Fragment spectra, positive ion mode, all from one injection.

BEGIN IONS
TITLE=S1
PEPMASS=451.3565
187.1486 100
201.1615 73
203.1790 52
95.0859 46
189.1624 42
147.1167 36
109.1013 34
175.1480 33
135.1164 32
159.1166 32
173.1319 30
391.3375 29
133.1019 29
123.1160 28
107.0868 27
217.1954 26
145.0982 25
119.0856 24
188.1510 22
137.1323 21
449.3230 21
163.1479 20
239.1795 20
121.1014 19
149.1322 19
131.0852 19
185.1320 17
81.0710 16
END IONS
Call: [M+H-H2O]+ of C31H48O3, probably methyl betulonate, C=C(C)C1CCC2(C(=O)OC)CCC3(C)C(CCC4C5(C)CCC(=O)C(C)(C)C5CCC43C)C12. Class: Prenol lipids. Retention time: 9.4 min.
Ranked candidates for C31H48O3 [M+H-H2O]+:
methyl betulonate, C=C(C)C1CCC2(C(=O)OC)CCC3(C)C(CCC4C5(C)CCC(=O)C(C)(C)C5CCC43C)C12: 0.72
other: 0.28
Fragment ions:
95.0859 C7H11+
109.1013 C8H13+
119.0856 C9H11+
121.1014 C9H13+
123.1160 C9H15+
131.0852 C10H11+
133.1019 C10H13+
135.1164 C10H15+
137.1323 C10H17+
147.1167 C11H15+
149.1322 C11H17+
159.1166 C12H15+
163.1479 C12H19+
173.1319 C13H17+
175.1480 C13H19+
185.1320 C14H17+
187.1486 C14H19+
203.1790 C15H23+
217.1954 C16H25+
239.1795 C18H23+

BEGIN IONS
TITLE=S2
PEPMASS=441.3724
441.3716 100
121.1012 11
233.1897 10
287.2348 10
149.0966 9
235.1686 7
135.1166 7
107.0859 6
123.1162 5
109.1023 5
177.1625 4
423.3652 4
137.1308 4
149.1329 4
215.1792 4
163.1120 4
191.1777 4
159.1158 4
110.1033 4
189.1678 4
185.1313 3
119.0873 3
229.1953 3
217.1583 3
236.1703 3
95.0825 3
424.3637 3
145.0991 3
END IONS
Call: Ion C30H49O2+, likely [M+H]+ of C30H48O2; structure open. Class: Prenol lipids. Retention time: 9.5 min.
Ranked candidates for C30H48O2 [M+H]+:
11-oxo-alpha-amyrin, CC1CCC2(C)CCC3(C)C(=CC(=O)C4C5(C)CCC(O)C(C)(C)C5CCC43C)C2C1C: 0.22
11-oxo-beta-amyrin, CC1(C)CCC2(C)CCC3(C)C(=CC(=O)C4C5(C)CCC(O)C(C)(C)C5CCC43C)C2C1: 0.04
other: 0.74
Fragment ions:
107.0859 C8H11+
121.1012 C9H13+
123.1162 C9H15+
135.1166 C10H15+
149.0966 C10H13O+
149.1329 C11H17+
159.1158 C12H15+
163.1120 C11H15O+
215.1792 C16H23+
217.1583 C15H21O+
229.1953 C17H25+
233.1897 C16H25O+
235.1686 C15H23O2+
441.3716 C30H49O2+ precursor

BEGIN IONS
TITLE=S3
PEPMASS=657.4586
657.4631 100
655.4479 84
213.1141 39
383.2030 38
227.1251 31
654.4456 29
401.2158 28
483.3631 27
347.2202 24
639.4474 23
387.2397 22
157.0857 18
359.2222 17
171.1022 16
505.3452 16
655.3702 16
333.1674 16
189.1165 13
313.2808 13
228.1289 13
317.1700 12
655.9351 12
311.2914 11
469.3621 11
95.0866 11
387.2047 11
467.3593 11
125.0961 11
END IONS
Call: Losses from the precursor: H2O to 639.4474. Small ions: 171.1022 C9H15O3+, 157.0857 C8H13O3+, 125.0961 C8H13O+. Formula: undetermined. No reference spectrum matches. Retention time: 9.5 min.

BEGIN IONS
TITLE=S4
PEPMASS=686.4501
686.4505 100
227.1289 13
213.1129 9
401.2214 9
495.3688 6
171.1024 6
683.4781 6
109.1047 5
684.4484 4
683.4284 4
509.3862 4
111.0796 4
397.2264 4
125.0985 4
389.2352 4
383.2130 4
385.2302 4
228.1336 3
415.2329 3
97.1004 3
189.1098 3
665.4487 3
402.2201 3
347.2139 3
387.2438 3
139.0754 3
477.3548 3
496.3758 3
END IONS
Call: Formula: undetermined. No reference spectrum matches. Retention time: 9.5 min.

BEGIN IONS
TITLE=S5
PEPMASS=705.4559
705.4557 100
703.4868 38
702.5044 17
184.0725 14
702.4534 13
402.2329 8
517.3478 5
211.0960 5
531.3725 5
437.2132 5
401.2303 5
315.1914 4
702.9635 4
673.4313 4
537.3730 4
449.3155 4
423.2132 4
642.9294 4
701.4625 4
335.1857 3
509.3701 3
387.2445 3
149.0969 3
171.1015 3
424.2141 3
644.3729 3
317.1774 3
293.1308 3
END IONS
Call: Losses from the precursor: CH4O to 673.4313. Small ions: 171.1015 C9H15O3+. Formula: undetermined. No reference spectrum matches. Retention time: 9.5 min.

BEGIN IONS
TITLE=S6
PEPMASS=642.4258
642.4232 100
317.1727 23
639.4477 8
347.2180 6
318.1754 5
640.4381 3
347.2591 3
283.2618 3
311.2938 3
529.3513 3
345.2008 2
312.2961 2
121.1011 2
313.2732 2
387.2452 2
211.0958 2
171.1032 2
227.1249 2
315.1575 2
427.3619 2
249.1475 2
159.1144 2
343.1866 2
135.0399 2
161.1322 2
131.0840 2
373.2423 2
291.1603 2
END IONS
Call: Small ions: 161.1322 C12H17+, 121.1011 C9H13+. Formula: undetermined. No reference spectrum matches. Retention time: 9.5 min.

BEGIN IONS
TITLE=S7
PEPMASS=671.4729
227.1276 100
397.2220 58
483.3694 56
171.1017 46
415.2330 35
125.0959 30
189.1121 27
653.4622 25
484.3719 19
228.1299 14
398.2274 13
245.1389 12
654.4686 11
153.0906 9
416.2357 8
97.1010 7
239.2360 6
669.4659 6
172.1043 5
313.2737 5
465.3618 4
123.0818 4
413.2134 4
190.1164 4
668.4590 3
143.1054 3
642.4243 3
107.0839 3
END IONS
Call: Best ion formula, uncertain: C37H67O10+. Retention time: 9.5 min.
Fragment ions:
97.1010 C7H13+
125.0959 C8H13O+
153.0906 C9H13O2+
171.1017 C9H15O3+
189.1121 C9H17O4+
227.1276 C12H19O4+
239.2360 C16H31O+
245.1389 C12H21O5+
313.2737 C19H37O3+
397.2220 C21H33O7+
415.2330 C21H35O8+
483.3694 C28H51O6+ (loss of C9H16O4)
653.4622 C37H65O9+ (loss of H2O)

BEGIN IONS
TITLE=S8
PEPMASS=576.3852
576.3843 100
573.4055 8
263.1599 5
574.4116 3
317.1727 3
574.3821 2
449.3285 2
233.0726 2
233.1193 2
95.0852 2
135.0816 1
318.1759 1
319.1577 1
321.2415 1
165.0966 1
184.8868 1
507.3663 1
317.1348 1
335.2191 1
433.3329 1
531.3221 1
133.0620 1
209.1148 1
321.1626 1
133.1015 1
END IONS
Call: Small ions: 133.1015 C10H13+, 95.0852 C7H11+. Formula: undetermined. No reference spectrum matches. Retention time: 9.6 min.

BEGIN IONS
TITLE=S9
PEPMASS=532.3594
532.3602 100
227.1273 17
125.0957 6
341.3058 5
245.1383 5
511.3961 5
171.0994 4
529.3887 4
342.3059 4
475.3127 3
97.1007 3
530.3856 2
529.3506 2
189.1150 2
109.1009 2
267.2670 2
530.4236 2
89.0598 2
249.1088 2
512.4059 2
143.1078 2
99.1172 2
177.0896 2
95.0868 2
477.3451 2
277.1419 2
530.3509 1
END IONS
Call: Small ions: 109.1009 C8H13+, 99.1172 C7H15+, 97.1007 C7H13+, 89.0598 C4H9O2+. Formula: undetermined. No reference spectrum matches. Retention time: 9.6 min.

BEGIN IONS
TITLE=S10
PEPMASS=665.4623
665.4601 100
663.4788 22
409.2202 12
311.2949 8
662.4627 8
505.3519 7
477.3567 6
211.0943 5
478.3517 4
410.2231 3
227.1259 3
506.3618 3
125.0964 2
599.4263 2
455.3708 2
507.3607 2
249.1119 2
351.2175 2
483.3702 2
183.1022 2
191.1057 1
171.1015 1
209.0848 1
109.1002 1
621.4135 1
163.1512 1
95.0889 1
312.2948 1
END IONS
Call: Small ions: 171.1015 C9H15O3+, 125.0964 C8H13O+. Formula: undetermined. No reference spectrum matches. Retention time: 9.7 min.

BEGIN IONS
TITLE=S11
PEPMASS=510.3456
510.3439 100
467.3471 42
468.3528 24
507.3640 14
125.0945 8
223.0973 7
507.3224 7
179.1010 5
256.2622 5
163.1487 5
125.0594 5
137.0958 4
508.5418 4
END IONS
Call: Small ions: 163.1487 C12H19+, 137.0958 C9H13O+, 125.0594 C7H9O2+. Formula: undetermined. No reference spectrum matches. Retention time: 9.7 min.

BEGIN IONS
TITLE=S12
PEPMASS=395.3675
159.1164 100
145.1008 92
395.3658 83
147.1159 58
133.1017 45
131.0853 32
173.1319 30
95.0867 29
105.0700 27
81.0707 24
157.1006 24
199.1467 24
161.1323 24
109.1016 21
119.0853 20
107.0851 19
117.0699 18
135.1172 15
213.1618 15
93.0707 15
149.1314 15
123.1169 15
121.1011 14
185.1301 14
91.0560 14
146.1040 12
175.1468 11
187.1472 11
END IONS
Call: Best ion formula, uncertain: C29H47+. Class: Steroids and steroid derivatives. Retention time: 9.8 min.
Ranked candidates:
Ikshusterol, CCC(CCC(C)C1CCC2C3C(O)C=C4CC(O)CCC4(C)C3CCC12C)C(C)C as [M+H-2H2O]+: 0.19
Stigmast-4-ene-3,6-diol, CCC(CCC(C)C1CCC2C3CC(O)C4=CC(O)CCC4(C)C3CCC12C)C(C)C as [M+H-2H2O]+: 0.04
CCC(CCC(C)C1CCC2C3C=CC4=CC=CCC4(C)C3CCC12C)C(C)C as [M+H]+: 0.04
other: 0.73
Fragment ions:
81.0707 C6H9+
93.0707 C7H9+
105.0700 C8H9+
107.0851 C8H11+
109.1016 C8H13+
117.0699 C9H9+
119.0853 C9H11+
121.1011 C9H13+
123.1169 C9H15+
131.0853 C10H11+
133.1017 C10H13+
135.1172 C10H15+
145.1008 C11H13+
147.1159 C11H15+
149.1314 C11H17+
157.1006 C12H13+
159.1164 C12H15+
161.1323 C12H17+
173.1319 C13H17+
187.1472 C14H19+
395.3658 C29H47+ precursor

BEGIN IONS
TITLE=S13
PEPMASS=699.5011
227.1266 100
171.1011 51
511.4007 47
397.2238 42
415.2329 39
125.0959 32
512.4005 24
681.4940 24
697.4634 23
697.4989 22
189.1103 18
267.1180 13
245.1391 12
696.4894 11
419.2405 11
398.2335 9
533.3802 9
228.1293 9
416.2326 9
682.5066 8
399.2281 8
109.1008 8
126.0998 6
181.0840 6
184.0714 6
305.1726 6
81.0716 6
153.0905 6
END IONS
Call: Ion C39H71O10+, likely [M+H]+ of C39H70O10; structure open. Retention time: 10.0 min.

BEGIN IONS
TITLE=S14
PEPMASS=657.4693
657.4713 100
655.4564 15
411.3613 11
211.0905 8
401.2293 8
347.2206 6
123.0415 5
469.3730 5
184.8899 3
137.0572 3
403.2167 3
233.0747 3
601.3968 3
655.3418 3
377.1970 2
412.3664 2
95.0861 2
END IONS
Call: Best ion formula, uncertain: C38H66NaO7+. Retention time: 10.1 min.

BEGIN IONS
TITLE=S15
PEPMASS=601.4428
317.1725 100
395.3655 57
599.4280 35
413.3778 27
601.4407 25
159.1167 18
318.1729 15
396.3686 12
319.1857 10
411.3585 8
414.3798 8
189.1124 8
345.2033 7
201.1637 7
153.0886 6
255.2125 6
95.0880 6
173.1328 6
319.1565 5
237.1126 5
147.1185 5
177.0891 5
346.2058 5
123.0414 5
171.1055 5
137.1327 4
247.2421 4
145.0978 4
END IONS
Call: Small ions: 173.1328 C13H17+, 159.1167 C12H15+. Formula: undetermined. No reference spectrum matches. Retention time: 10.2 min.

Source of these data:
Organism or sample type: Homo sapiens
Instrument: maXis
Preparation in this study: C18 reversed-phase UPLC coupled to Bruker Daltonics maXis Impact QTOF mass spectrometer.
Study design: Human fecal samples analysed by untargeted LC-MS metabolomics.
Material: feces
Method: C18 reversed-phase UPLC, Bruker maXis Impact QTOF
Study: ONR - Human- QTOF
Repository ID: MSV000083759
